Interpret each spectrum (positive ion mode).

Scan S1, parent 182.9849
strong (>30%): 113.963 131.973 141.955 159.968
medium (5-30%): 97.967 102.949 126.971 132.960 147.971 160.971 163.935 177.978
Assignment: Reads as inorganic or metal-containing ion. Retention time: 13.0 min.

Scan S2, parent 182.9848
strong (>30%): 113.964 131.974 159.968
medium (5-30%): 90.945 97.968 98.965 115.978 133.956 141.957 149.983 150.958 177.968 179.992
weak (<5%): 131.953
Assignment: Reads as inorganic or metal-containing ion. Retention time: 12.9 min.

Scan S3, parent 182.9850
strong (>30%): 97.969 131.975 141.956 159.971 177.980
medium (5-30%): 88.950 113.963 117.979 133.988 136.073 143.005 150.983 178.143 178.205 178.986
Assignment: Reads as inorganic or metal-containing ion. Retention time: 12.9 min.

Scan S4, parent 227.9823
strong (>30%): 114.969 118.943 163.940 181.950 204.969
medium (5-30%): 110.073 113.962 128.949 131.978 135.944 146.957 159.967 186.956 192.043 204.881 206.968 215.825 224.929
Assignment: Reads as inorganic or metal-containing ion. Retention time: 13.0 min.

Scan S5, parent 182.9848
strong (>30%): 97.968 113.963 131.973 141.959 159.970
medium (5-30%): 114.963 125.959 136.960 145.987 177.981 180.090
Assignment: Reads as inorganic or metal-containing ion. Retention time: 13.0 min.

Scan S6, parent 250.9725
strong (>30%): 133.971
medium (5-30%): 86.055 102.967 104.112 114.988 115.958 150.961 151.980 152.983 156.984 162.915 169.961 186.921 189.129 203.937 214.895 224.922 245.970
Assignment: Reads as inorganic or metal-containing ion. Retention time: 12.9 min.

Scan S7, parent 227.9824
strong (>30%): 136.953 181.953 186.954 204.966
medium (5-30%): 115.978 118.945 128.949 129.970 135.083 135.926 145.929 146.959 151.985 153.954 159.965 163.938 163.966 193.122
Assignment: Reads as inorganic or metal-containing ion. Retention time: 13.0 min.

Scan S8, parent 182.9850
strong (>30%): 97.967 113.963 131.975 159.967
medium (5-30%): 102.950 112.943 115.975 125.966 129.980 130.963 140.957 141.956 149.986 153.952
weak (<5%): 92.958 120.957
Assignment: Reads as inorganic or metal-containing ion. Retention time: 12.8 min.

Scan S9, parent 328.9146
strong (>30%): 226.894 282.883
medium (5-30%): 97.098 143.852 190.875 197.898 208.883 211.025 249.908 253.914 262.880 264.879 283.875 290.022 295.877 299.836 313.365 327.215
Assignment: Reads as inorganic or metal-containing ion. Retention time: 13.0 min.

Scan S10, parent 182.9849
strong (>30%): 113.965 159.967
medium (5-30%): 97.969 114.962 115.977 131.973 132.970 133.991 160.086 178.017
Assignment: Reads as inorganic or metal-containing ion. Retention time: 12.9 min.

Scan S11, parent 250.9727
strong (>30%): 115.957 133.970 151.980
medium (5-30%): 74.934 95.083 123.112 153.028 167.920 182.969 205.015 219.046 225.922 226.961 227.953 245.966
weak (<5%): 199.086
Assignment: Reads as inorganic or metal-containing ion. Retention time: 12.8 min.

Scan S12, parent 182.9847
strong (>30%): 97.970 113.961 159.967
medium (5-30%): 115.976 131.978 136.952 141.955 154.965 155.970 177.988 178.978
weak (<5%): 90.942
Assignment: Reads as inorganic or metal-containing ion. Retention time: 13.0 min.

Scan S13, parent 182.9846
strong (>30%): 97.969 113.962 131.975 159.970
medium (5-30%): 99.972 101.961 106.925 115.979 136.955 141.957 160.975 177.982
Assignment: Reads as inorganic or metal-containing ion. Retention time: 12.9 min.

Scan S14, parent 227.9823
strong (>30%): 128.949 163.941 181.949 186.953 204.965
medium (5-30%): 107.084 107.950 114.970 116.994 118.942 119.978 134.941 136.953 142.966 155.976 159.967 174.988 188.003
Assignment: Reads as inorganic or metal-containing ion. Retention time: 13.0 min.

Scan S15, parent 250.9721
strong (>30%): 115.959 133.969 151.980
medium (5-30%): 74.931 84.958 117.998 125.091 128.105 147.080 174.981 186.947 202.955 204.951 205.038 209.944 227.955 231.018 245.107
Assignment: Reads as inorganic or metal-containing ion. Retention time: 12.8 min.

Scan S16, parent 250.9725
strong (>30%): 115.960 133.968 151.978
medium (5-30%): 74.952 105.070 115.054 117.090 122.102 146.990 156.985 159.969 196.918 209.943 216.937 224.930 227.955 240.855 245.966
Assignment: Reads as inorganic or metal-containing ion. Retention time: 12.9 min.

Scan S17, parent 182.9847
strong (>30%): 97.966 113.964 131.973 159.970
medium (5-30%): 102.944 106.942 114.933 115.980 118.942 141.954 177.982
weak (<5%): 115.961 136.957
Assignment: Reads as inorganic or metal-containing ion. Retention time: 13.0 min.

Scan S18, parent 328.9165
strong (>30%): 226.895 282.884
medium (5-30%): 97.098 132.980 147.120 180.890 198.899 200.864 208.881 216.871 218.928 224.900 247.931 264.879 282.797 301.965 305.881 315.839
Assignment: Tentative composition C9H4Cl2N2NaO4S+. Retention time: 12.9 min.

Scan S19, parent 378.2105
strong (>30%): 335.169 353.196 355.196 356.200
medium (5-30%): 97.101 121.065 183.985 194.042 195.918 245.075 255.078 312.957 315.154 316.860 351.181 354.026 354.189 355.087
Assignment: Small ions: 121.065 C8H9O+, 97.101 C7H13+. Formula: undetermined. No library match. Retention time: 12.8 min.

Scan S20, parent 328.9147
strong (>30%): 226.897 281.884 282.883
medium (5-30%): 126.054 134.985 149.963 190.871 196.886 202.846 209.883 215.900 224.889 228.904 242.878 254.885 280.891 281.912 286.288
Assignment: Reads as inorganic or metal-containing ion. Retention time: 12.8 min.

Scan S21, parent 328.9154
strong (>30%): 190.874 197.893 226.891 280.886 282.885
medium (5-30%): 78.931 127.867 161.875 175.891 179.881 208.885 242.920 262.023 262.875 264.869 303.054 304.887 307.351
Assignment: Reads as inorganic or metal-containing ion. Retention time: 12.9 min.

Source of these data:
Organism: Homo sapiens
Instrument: maXis
Study design: Stool or swab samples from American Gut Project participants were compared by dietary plant diversity: people eating more than 30 types of plants per week versus fewer than 10. Untargeted LC-MS data were processed with MZmine for feature-based molecular networking.
Sample: method: maXis QTOF LC-MS; treatment: diet with more than 30 types of plants
Title: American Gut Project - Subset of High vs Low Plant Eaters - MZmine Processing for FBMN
